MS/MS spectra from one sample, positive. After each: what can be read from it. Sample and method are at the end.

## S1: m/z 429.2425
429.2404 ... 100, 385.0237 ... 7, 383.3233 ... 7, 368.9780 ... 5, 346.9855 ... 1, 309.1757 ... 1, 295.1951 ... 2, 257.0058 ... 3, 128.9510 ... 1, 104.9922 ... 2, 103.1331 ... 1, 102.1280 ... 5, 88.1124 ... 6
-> Low-mass fragments fit 102.1280 C6H16N+, 88.1124 C5H14N+. Observed at 13.5 min.

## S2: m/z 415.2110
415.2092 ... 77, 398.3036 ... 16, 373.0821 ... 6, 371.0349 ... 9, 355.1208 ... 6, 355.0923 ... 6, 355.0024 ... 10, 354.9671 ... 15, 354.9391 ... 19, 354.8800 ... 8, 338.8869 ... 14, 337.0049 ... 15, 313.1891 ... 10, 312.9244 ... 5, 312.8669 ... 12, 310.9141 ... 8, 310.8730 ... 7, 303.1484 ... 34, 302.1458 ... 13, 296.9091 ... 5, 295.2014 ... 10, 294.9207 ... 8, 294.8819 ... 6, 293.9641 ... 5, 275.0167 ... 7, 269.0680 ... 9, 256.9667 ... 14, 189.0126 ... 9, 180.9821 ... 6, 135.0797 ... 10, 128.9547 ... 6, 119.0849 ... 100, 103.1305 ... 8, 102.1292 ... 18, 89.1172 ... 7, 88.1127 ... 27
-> Tentative composition C24H31O6+. Observed at 13.5 min.

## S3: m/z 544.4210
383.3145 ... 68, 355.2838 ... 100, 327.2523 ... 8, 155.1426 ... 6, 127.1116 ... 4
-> Tentative composition C30H58NO7+. Observed at 13.5 min.
Peaks:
- 155.1426 = C10H19O+
- 327.2523 = C19H35O4+
- 355.2838 = C21H39O4+ loss of C9H19NO3
- 383.3145 = C23H43O4+ loss of C7H15NO3

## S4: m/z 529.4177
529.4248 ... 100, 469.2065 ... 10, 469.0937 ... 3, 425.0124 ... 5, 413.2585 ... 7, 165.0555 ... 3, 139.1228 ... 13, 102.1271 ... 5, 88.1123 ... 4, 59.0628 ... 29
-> Low-mass fragments fit 139.1228 C8H15N2+, 102.1271 C6H16N+, 88.1123 C5H14N+. Observed at 13.8 min.

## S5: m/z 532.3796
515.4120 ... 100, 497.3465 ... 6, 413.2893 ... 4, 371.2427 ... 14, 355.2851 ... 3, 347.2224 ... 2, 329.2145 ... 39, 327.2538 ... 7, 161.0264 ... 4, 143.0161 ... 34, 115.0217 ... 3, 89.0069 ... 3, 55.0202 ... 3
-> Tentative composition C28H54NO8+. Much of the strong signal is not assigned to this ion. Observed at 14.3 min.

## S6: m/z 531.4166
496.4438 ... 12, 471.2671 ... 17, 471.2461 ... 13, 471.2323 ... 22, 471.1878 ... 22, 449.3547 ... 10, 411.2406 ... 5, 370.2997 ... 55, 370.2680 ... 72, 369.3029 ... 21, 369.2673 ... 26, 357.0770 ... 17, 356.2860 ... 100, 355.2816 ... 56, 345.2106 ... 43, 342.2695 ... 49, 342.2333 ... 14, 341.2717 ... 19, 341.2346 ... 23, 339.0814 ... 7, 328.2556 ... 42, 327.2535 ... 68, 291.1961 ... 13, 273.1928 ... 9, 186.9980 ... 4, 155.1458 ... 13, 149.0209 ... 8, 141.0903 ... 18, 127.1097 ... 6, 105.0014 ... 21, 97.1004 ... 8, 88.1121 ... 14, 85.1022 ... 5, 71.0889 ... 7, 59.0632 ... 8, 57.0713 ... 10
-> Low-mass fragments fit 97.1004 C7H13+, 88.1121 C5H14N+. Observed at 14.5 min.

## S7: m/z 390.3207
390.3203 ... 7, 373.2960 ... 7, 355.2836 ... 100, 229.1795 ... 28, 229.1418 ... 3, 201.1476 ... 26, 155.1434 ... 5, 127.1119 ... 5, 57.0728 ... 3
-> Tentative composition C21H44NO5+. Observed at 15.1 min.
Peaks:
- 127.1119 = C8H15O+
- 155.1434 = C10H19O+
- 201.1476 = C11H21O3+ loss of C10H23NO2
- 229.1795 = C13H25O3+ loss of C8H19NO2
- 355.2836 = C21H39O4+ loss of H2O + NH3
- 373.2960 = C21H41O5+ loss of NH3
- 390.3203 = precursor

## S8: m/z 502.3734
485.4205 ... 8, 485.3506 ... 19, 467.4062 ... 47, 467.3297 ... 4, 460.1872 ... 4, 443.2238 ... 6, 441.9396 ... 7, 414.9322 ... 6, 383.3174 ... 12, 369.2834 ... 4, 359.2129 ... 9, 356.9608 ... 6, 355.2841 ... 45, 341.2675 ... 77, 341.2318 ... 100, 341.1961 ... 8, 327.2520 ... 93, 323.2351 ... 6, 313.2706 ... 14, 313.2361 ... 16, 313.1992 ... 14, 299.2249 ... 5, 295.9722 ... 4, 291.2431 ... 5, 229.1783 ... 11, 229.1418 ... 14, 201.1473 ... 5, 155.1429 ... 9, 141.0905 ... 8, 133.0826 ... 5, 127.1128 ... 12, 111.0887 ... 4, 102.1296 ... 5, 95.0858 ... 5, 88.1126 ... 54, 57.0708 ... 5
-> Tentative composition C27H52NO7+. Observed at 15.2 min.
Peaks:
- 57.0708 = C4H9+
- 95.0858 = C7H11+
- 127.1128 = C8H15O+
- 141.0905 = C8H13O2+
- 155.1429 = C10H19O+
- 201.1473 = C11H21O3+
- 313.1992 = C17H29O5+ loss of C10H23NO2
- 313.2361 = C18H33O4+ loss of C9H19NO3
- 327.2520 = C19H35O4+ loss of C8H17NO3
- 341.2318 = C19H33O5+ loss of C8H19NO2
- 341.2675 = C20H37O4+ loss of C7H15NO3
- 355.2841 = C21H39O4+ loss of C6H13NO3
- 383.3174 = C23H43O4+ loss of C4H9NO3
- 485.3506 = C27H49O7+ loss of NH3

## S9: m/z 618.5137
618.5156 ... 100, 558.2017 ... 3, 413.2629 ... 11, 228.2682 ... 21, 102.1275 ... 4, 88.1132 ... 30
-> Low-mass fragments fit 102.1275 C6H16N+, 88.1132 C5H14N+. Observed at 15.4 min.

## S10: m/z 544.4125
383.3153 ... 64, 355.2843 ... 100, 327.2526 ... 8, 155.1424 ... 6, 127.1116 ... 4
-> Tentative formulas, best first: C30H59NO5P+, score 0.31. Observed at 15.8 min.

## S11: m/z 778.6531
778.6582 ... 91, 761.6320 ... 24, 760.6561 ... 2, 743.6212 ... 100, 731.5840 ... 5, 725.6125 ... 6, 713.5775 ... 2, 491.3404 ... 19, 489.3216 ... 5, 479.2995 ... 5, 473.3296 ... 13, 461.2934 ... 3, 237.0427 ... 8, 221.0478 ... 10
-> Tentative composition C47H88NO7+. This spectrum alone may not be enough to confirm it. Observed at 15.9 min.
Peaks:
- 725.6125 = C47H81O5+ loss of 2 H2O + NH3
- 743.6212 = C47H83O6+ loss of H2O + NH3
- 761.6320 = C47H85O7+ loss of NH3
- 778.6582 = precursor

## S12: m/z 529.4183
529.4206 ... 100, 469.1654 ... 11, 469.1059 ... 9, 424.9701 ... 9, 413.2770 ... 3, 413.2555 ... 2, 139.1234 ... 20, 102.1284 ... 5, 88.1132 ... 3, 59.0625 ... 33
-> Low-mass fragments fit 139.1234 C8H15N2+, 102.1284 C6H16N+, 88.1132 C5H14N+. Observed at 16.0 min.

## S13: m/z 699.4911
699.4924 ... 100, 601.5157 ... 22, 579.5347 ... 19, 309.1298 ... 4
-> A weak lead: PA 34:0, C37H73O8P, [M+Na]+. Observed at 16.9 min.
Peaks:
- 579.5347 = C35H72NaO4+ loss of C2HO4P
- 601.5157 = C37H70NaO4+ loss of H3PO4
- 699.4924 = precursor

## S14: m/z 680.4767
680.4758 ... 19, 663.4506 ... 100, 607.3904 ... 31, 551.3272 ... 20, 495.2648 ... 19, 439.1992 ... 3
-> [M+NH4]+ of C42H63O4P; probably Tris(2,4-di-tert-butylphenyl)phosphate, CC(C)(C)c1ccc(OP(=O)(Oc2ccc(C(C)(C)C)cc2C(C)(C)C)Oc2ccc(C(C)(C)C)cc2C(C)(C)C)c(C(C)(C)C)c1 or a near isomer. Observed at 17.2 min.
Peaks:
- 495.2648 = C30H40O4P+ loss of C12H27N
- 551.3272 = C34H48O4P+ loss of C8H19N
- 607.3904 = C38H56O4P+ loss of C4H11N
- 663.4506 = C42H64O4P+ loss of NH3
- 680.4758 = precursor
Chance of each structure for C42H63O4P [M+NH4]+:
- Tris(2,4-di-tert-butylphenyl)phosphate, CC(C)(C)c1ccc(OP(=O)(Oc2ccc(C(C)(C)C)cc2C(C)(C)C)Oc2ccc(C(C)(C)C)cc2C(C)(C)C)c(C(C)(C)C)c1: 0.36
- tris(3,5-ditert-butylphenyl) phosphate, CC(C)(C)c1cc(OP(=O)(Oc2cc(C(C)(C)C)cc(C(C)(C)C)c2)Oc2cc(C(C)(C)C)cc(C(C)(C)C)c2)cc(C(C)(C)C)c1: 0.04
- something else: 0.60

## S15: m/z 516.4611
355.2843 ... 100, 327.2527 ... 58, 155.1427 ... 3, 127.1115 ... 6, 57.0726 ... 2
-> The ion is C30H62NO5+. Much of the strong signal is not assigned to this ion. Observed at 17.5 min.

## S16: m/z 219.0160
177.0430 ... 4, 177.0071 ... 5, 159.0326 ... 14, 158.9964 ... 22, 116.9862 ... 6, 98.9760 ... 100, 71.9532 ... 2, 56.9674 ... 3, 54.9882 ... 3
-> Likely calcium adduct ion: CaC4H9N3O5+. Observed at 17.7 min.

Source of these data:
Organism: Homo sapiens
Sample metadata: method: positive mode; clinical group: epiretinal membrane; material: vitreous body
Title: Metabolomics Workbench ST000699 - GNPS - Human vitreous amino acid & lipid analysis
